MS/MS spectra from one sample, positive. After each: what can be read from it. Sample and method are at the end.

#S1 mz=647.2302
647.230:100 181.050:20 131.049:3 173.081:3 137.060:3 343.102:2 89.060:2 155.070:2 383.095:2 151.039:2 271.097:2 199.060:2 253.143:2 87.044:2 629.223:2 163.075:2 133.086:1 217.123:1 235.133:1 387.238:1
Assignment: Ion C30H40NaO14+, likely [M+Na]+ of C30H40O14; structure open. (p = 0.89). tR 225 s.
Peak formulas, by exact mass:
  647.230 C30H40NaO14+ precursor
  387.238 C20H35O7+
  383.095 C15H20NaO10+
  343.102 C15H19O9+
  271.097 C16H15O4+
  253.143 C14H21O4+
  235.133 C14H19O3+
  199.060 C9H11O5+
  181.050 C9H9O4+
  173.081 C8H13O4+
  163.075 C10H11O2+
  155.070 C8H11O3+
  151.039 C8H7O3+
  137.060 C8H9O2+
  133.086 C6H13O3+
  131.049 C9H7O+
  89.060 C4H9O2+
  87.044 C4H7O2+
Structure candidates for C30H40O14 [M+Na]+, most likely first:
  COc1cc(C(=O)OCC2OC(OC3CC4(C)COC(C)(C3)C4(O)C=CC(C)=CC(=O)O)C(O)C(O)C2O)cc(OC)c1O (40%)
  something else (60%)

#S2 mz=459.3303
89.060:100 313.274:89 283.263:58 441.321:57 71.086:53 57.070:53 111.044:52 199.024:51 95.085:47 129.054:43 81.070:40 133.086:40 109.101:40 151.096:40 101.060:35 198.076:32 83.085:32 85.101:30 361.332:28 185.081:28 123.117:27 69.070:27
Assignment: Neutral losses: C6H10O4 to 313.274. Formula candidates: C25H47O7+ (96% of fragment height). Top candidate: [M+H]+ of C25H46O7. Under C25H47O7+: fragments: 441.321 C25H45O6+, 361.332 C21H45O4+, 313.274 C19H37O3+, 283.263 C18H35O2+, 185.081 C9H13O4+, 151.096 C6H15O4+, 129.054 C6H9O3+, 123.117 C9H15+, 111.044 C6H7O2+, 109.101 C8H13+, 101.060 C5H9O2+, 95.085 C7H11+, 85.101 C6H13+, 83.085 C6H11+, 81.070 C6H9+, 71.086 C5H11+, 69.070 C5H9+, 57.070 C4H9+. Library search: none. tR 490 s.

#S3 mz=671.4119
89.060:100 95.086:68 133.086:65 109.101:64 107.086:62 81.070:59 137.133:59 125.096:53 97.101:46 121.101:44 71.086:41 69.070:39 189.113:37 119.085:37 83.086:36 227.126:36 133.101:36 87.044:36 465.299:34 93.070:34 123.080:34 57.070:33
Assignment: Fragments with one fitting formula: 137.133 C10H17+, 133.101 C10H13+, 133.086 C6H13O3+, 125.096 C8H13O+, 123.080 C8H11O+, 121.101 C9H13+, 119.085 C9H11+, 109.101 C8H13+, 107.086 C8H11+, 97.101 C7H13+, 95.086 C7H11+, 93.070 C7H9+, 89.060 C4H9O2+, 87.044 C4H7O2+, 83.086 C6H11+, 81.070 C6H9+, 71.086 C5H11+, 69.070 C5H9+, 57.070 C4H9+. Commonly read as 133.086 (polyethylene glycol unit), 89.060 (polyethylene glycol unit), though other structures fit. Formula candidates: C37H60NaO9+ (96% of fragment height). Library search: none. tR 406 s.

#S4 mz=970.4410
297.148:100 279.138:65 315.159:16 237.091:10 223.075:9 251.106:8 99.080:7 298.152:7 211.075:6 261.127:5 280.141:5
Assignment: Best ion formula, uncertain: C50H68NO18+. This ion alone may not settle the call. (p = 0.78). tR 224 s.
Peak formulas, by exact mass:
  315.159 C19H23O4+
  297.148 C19H21O3+
  279.138 C19H19O2+
  261.127 C19H17O+
  251.106 C17H15O2+
  237.091 C16H13O2+
  223.075 C15H11O2+
  211.075 C14H11O2+
  99.080 C6H11O+

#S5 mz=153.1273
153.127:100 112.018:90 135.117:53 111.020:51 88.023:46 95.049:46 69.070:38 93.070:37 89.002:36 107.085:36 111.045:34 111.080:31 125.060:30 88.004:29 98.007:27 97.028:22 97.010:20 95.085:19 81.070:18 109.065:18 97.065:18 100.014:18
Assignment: Ion formula C10H17O+; adduct and structure open. tR 305 s.

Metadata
Source given for the study: built environment
Acquired on: Q Exactive
Sample metadata: method: C18 positive ESI Q Exactive Plus; extract: 50% ethanol; setting: research building; surface location: elevator_callButton; material: plastic surface swab
Title: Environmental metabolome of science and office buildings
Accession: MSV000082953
